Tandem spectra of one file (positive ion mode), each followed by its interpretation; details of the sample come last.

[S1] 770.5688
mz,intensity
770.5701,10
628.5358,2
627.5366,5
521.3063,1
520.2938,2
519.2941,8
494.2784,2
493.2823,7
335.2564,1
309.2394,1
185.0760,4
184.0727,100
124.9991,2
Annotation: Ion formula probably C43H81NO8P+. Likely class: Glycerophospholipids. Elutes at 10.1 min.

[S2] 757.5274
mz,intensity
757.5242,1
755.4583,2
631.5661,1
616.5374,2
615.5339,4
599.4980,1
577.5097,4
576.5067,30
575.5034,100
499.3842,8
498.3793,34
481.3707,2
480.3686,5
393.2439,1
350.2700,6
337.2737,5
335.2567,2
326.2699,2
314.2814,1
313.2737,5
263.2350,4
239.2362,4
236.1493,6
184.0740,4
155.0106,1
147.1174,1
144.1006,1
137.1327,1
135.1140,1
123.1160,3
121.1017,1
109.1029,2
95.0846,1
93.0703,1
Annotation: Ion formula probably C42H75N2NaO6P+. This ion alone may not settle the call. Elutes at 10.2 min.

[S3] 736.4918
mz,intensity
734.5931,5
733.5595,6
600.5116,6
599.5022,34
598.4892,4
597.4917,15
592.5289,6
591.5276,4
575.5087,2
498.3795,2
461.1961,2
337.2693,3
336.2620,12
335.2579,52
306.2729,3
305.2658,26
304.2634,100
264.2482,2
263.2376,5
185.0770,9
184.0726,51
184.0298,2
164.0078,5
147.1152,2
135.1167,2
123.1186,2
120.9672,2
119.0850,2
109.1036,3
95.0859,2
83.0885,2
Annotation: Ion formula probably C41H71NO8P+. Elutes at 10.4 min.

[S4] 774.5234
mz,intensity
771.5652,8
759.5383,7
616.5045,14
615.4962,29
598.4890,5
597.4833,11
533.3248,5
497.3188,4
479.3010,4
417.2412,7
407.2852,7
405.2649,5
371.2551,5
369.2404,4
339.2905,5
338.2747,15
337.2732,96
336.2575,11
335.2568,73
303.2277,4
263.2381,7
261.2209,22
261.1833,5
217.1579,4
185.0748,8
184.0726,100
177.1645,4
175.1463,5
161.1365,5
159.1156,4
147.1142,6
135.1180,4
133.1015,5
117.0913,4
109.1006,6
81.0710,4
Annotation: Small ions: 133.1015 C10H13+, 109.1006 C8H13+. Elutes at 10.5 min.

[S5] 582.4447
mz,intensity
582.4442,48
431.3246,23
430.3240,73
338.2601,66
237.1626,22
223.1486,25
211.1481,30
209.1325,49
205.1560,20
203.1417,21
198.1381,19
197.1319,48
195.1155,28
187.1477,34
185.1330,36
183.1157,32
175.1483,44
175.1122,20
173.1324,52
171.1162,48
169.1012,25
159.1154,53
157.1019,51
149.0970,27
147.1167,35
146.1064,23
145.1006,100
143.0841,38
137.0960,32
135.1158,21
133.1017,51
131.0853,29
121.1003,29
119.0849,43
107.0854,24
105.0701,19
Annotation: Small ions: 173.1324 C13H17+, 157.1019 C12H13+, 145.1006 C11H13+. Elutes at 10.5 min.

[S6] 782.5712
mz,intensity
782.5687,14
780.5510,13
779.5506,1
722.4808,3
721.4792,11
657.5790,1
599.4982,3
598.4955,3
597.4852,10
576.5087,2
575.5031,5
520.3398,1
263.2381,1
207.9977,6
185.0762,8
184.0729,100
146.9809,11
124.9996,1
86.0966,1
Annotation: Ion formula probably C44H81NO8P+. Likely class: Glycerophospholipids. Elutes at 10.6 min.

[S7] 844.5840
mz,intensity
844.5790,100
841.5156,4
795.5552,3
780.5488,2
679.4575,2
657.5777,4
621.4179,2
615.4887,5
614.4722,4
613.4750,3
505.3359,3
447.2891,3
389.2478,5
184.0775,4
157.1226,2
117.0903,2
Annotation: Ion formula probably C49H83NO8P+. Elutes at 10.6 min.

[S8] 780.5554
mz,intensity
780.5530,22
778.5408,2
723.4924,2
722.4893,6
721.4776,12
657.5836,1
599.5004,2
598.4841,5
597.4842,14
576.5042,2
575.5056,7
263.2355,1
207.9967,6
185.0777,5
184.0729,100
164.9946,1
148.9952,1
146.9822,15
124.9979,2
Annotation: Precursor loses C3H9N to 721.4776. Ion formula probably C42H80NNaO8P+. Likely class: Glycerophospholipids. Elutes at 10.7 min.

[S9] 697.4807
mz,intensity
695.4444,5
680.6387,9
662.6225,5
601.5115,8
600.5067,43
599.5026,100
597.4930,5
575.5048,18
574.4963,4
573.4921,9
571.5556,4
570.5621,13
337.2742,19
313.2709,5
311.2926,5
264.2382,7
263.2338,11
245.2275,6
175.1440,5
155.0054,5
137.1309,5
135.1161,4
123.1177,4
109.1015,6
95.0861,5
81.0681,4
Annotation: Precursor loses H3PO4 to 599.5026. Ion C39H70O8P+, likely [M+H]+ of C39H69O8P; structure open. Likely class: Glycerophospholipids. Elutes at 10.9 min.

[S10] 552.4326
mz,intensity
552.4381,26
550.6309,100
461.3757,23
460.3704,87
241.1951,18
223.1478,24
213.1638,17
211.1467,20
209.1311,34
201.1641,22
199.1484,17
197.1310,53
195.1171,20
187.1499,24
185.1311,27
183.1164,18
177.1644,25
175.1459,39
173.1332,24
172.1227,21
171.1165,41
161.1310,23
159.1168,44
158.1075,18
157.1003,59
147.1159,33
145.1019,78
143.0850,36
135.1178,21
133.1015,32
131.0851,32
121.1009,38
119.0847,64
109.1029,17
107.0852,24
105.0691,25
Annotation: Small ions: 159.1168 C12H15+, 157.1003 C12H13+, 119.0847 C9H11+. Elutes at 11.3 min.

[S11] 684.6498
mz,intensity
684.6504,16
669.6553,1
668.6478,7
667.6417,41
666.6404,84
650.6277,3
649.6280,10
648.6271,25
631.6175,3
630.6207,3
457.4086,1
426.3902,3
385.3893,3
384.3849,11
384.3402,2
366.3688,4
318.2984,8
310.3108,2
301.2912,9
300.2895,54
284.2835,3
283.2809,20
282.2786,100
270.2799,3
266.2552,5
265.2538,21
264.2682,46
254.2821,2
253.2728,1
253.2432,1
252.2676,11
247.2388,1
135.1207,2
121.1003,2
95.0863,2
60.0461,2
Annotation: Precursor loses H2O to 666.6404, 2 H2O to 648.6271. Tentatively the lipid Cer 42:0;O4 (C42H85NO5, [M+H]+). Elutes at 11.6 min.

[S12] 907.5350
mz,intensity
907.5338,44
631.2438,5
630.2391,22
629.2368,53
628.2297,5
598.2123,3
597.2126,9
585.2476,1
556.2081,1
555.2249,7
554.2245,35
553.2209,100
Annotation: Ion formula probably C55H72N4NaO6+. Elutes at 13.0 min.
Chance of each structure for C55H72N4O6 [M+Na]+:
  0.13 Pheophytin-b, C=Cc1c(C)c2cc3nc(c4c5[nH]c(cc6nc(cc1[nH]2)C(C=O)=C6CC)c(C)c5C(=O)C4C(=O)OC)C(CCC(=O)OCC=C(C)CCCC(C)CCCC(C)CCCC(C)C)C3C
  0.87 something else

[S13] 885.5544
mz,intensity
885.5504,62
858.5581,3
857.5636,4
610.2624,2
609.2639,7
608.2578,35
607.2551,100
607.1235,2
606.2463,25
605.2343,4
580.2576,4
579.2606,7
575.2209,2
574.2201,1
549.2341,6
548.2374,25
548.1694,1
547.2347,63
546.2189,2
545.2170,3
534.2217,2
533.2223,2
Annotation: Ion C55H73N4O6+, likely [M+H]+ of C55H72N4O6; structure open. Likely class: Tetrapyrroles and derivatives. Elutes at 13.0 min.
Chance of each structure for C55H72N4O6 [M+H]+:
  0.30 C=CC1=C(C)C2=NC1=CC1=NC(=C(CC)C1=CO)C=c1[nH]c3c(c1C)C(=O)C(C(=O)OC)C=3C1=NC(=C2)C(C)C1CCC(=O)OCC=C(C)CCCC(C)CCCC(C)CCCC(C)C
  0.07 C=CC1=C(C)C2=NC1=CC1=NC(=CC3=NC4=C(C5=NC(=C2)C(C)C5CCC(=O)OCC=C(C)CCCC(C)CCCC(C)CCCC(C)C)C(O)(C(=O)OC)C(=O)C4=C3C)C(CC)=C1C
  0.04 C=CC1=C2C=C3N=C(C=c4[nH]c5c(c4C)C(=O)C(C(=O)OC)C=5C4=NC(=CC(=N2)C1=CO)C(C)C4CCC(=O)OCC=C(C)CCCC(C)CCCC(C)CCCC(C)C)C(CC)=C3C
  0.59 something else

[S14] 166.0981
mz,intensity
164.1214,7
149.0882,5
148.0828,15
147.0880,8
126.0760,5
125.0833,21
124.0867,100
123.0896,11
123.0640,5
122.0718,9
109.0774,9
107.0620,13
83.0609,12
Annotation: Precursor loses C2H2O to 124.0867. Ion C8H12N3O+, likely [M+H]+ of C8H11N3O; structure open. This scan alone may not settle the call. Elutes at 13.1 min.

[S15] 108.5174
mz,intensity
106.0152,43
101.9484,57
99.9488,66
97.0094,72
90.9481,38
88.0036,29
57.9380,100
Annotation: Reads as inorganic or metal-containing ion. This scan alone may not settle the call. Elutes at 13.2 min.

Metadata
Source given for the study: food metagenome
Instrument: maXis
Study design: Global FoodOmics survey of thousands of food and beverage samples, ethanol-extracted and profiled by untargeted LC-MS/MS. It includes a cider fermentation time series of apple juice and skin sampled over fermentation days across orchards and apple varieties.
This injection: material: food; method: C18 reverse phase, positive ESI, maXis Impact HD
Data set: GFOP - Food - Plate1-26;28
Accession: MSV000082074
